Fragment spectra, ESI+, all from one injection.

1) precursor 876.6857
(146.983, 4) C4H4O4P+;
(184.073, 100);
(184.105, 4);
(265.247, 3);
(266.010, 4);
(536.482, 4);
(583.513, 3);
(602.521, 4);
(629.576, 4);
(815.590, 3);
(816.607, 4);
(818.637, 6) C49H89NO6P+ (loss of C3H6O);
(874.658, 4);
(876.689, 18) precursor
ID: A weak lead: PC O-44:6, C52H94NO7P, [M+H]+. Confidence 0.51. Observed at 9.9 min.

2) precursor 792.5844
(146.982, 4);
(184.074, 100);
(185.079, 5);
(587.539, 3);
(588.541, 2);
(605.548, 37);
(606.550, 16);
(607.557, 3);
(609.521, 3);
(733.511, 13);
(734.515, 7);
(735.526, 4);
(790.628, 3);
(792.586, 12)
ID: Precursor loses C3H9N to 733.511. Formula: undetermined. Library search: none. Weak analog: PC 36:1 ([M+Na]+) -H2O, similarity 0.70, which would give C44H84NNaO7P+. Observed at 9.2 min.

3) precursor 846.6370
(184.074, 100);
(284.269, 3);
(317.173, 4);
(345.153, 3);
(372.366, 3);
(644.603, 5);
(659.532, 4) C38H76O6P+ (loss of C12H13NO);
(661.521, 3);
(666.593, 4);
(787.544, 7);
(787.579, 7);
(789.575, 4);
(791.585, 3);
(846.643, 10) precursor
ID: A weak lead: PC O-42:7, C50H88NO7P, [M+H]+. A better scan would help confirm this. Confidence 0.69. Observed at 9.5 min.

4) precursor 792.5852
(146.983, 3);
(184.074, 100);
(185.076, 5);
(587.538, 2);
(605.547, 25) C39H73O4+ (loss of C7H10NO3P);
(606.552, 11);
(607.555, 2);
(609.519, 2);
(733.512, 13) C43H74O7P+ (loss of C3H9N);
(734.515, 3);
(735.526, 7) C43H76O7P+ (loss of C3H7N);
(736.533, 3);
(790.630, 3);
(792.585, 11) precursor
ID: Ion formula probably C46H83NO7P+. A better scan would help confirm this. Confidence 0.64. Observed at 9.6 min.

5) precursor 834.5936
(146.983, 7) C4H4O4P+;
(184.073, 100);
(236.238, 8) C16H30N+;
(264.263, 9);
(265.273, 6);
(361.270, 5) C23H37O3+;
(474.467, 7) C32H60NO+;
(475.473, 7);
(492.475, 29) C32H62NO2+;
(493.477, 7);
(651.530, 15);
(773.508, 5);
(832.584, 6);
(834.597, 10) precursor
ID: A weak lead: PC 40:6, C48H84NO8P, [M+H]+. Confidence 0.58. Observed at 9.7 min.

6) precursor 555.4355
(112.076, 6) C6H10NO+;
(162.131, 15);
(163.117, 7);
(180.139, 7) C11H18NO+;
(190.121, 29) C12H16NO+;
(208.132, 14) C12H18NO2+;
(218.117, 13) C13H16NO2+;
(223.099, 8);
(235.111, 11) C17H15O+;
(236.131, 31);
(254.139, 100) C13H20NO4+;
(273.143, 7) C12H21N2O5+;
(311.313, 8);
(521.315, 9)
ID: Ion formula probably C31H59N2O6+. Another ion of the same compound would help confirm this. Confidence 0.78. Observed at 9.7 min.

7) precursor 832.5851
(184.073, 100);
(185.077, 4);
(186.075, 3);
(361.275, 5) C23H37O3+;
(649.516, 14);
(651.528, 9);
(707.504, 3);
(773.506, 9) C45H74O8P+ (loss of C3H9N);
(774.496, 4);
(774.526, 4);
(775.517, 4);
(776.593, 4) C46H83NO6P+ (loss of C2O2);
(830.696, 4);
(832.581, 17) precursor
ID: C48H83NO8P+; most likely C48H82NO8P as [M+H]+. No structure assigned. Class: Glycerophospholipids. Confidence 0.92. Observed at 9.5 min.

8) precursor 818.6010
(146.985, 4);
(184.075, 100);
(185.078, 10);
(614.548, 3);
(629.567, 3);
(633.569, 3);
(757.506, 3);
(759.528, 7) C45H76O7P+ (loss of C3H9N);
(760.524, 4);
(760.596, 4);
(761.544, 3);
(814.629, 3);
(816.609, 4);
(818.598, 11) precursor
ID: A weak lead: PC O-40:7, C48H84NO7P, [M+H]+. Confidence 0.64. Observed at 9.7 min.

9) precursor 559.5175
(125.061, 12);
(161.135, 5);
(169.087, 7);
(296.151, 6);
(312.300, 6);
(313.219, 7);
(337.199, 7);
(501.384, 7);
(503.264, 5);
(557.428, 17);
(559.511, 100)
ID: Ion formula C34H68N2NaO2+; adduct and structure open. Another ion of the same compound would help confirm this. Observed at 10.1 min.

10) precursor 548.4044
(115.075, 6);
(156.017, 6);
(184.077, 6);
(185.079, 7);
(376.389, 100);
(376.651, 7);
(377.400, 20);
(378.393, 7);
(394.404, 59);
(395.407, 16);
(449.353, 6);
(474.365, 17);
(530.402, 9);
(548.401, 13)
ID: Ion formula probably C29H59NO6P+. A better scan would help confirm this. Observed at 9.3 min.

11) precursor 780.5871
(146.983, 4);
(184.075, 100);
(185.079, 6);
(186.078, 4);
(337.272, 5) C21H37O3+;
(339.283, 4);
(361.273, 8) C23H37O3+;
(387.288, 6) C25H39O3+;
(389.309, 15);
(637.563, 4) C40H78O3P+ (loss of C5H5NO4);
(639.568, 10) C43H75O3+ (loss of C2H8NO4P);
(723.487, 6);
(778.578, 4);
(780.581, 5)
ID: Ion formula probably C45H83NO7P+. A better scan would help confirm this. Confidence 0.76. Observed at 9.4 min.

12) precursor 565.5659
(125.005, 8);
(180.968, 7);
(184.077, 7);
(197.083, 20);
(281.297, 17);
(282.278, 100) C18H36NO+;
(283.280, 16);
(299.304, 25) C18H39N2O+;
(300.296, 7);
(309.325, 13) C20H41N2+;
(310.310, 65) C20H40NO+;
(311.312, 22);
(312.331, 8);
(327.335, 16) C20H43N2O+
ID: Tentatively N-[2-(hexadecanoylamino)ethyl]octadecanamide, CCCCCCCCCCCCCCCCCC(=O)NCCNC(=O)CCCCCCCCCCCCCCC or a related isomer (C36H72N2O2, [M+H]+). Confidence 0.57. Observed at 9.7 min.
Chance of each structure for C36H72N2O2 [M+H]+: N-[2-(hexadecanoylamino)ethyl]octadecanamide, CCCCCCCCCCCCCCCCCC(=O)NCCNC(=O)CCCCCCCCCCCCCCC (0.57) | none of these (0.43)

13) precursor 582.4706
(123.117, 10) C9H15+;
(124.121, 7);
(282.292, 7);
(283.279, 9);
(311.293, 25) C20H39O2+;
(312.301, 10);
(327.192, 7);
(328.331, 10);
(368.350, 100) C23H46NO2+;
(369.349, 13);
(370.355, 7);
(394.360, 6);
(396.367, 9);
(582.470, 18) precursor
ID: Ion formula C34H64NO6+; adduct and structure open. A better scan would help confirm this. Confidence 0.91. Observed at 9.9 min.

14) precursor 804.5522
(146.982, 12);
(184.075, 100);
(185.078, 5);
(361.273, 6) C23H37O3+;
(446.333, 2);
(599.487, 2);
(621.486, 4);
(625.526, 4);
(745.475, 11) C43H70O8P+ (loss of C3H9N);
(746.480, 3);
(749.506, 4) C43H74O8P+ (loss of C3H5N);
(802.569, 3);
(802.654, 4);
(804.555, 8) precursor
ID: C46H79NO8P+; most likely C46H78NO8P as [M+H]+. No structure assigned. A better scan would help confirm this. Confidence 0.84. Observed at 9.8 min.

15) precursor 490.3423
(165.092, 2);
(249.071, 10);
(250.071, 2);
(305.129, 38) C17H22O3P+ (loss of C12H27N);
(305.285, 2);
(306.129, 8);
(361.190, 100) C21H30O3P+ (loss of C8H19N);
(362.198, 20);
(363.208, 3);
(417.252, 33) C25H38O3P+ (loss of C4H11N);
(418.253, 8);
(418.306, 2);
(473.315, 9) C29H46O3P+ (loss of NH3);
(474.322, 4)
ID: Ion formula probably C29H49NO3P+. Class: Benzene and substituted derivatives. A better scan would help confirm this. Confidence 0.77. Observed at 9.8 min.
Chance of each structure for C29H45O3P [M+NH4]+: bis(2,4-ditert-butylphenyl) methyl phosphite, COP(Oc1ccc(C(C)(C)C)cc1C(C)(C)C)Oc1ccc(C(C)(C)C)cc1C(C)(C)C (0.29) | CC(C)(C)c1ccc(OP(C)(=O)Oc2ccc(C(C)(C)C)cc2C(C)(C)C)c(C(C)(C)C)c1 (0.08) | none of these (0.63)

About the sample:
Species: Homo sapiens
Acquired on: maXis
Study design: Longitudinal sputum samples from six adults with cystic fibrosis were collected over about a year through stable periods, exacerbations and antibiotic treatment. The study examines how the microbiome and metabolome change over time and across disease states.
Sample: method: Bruker maXis Impact II, C18 reversed-phase LC-MS/MS; extract: ethyl acetate and methanol; material: sputum; clinical group: cystic fibrosis
Project: Longitudinal CF Sputum Samples
Accession: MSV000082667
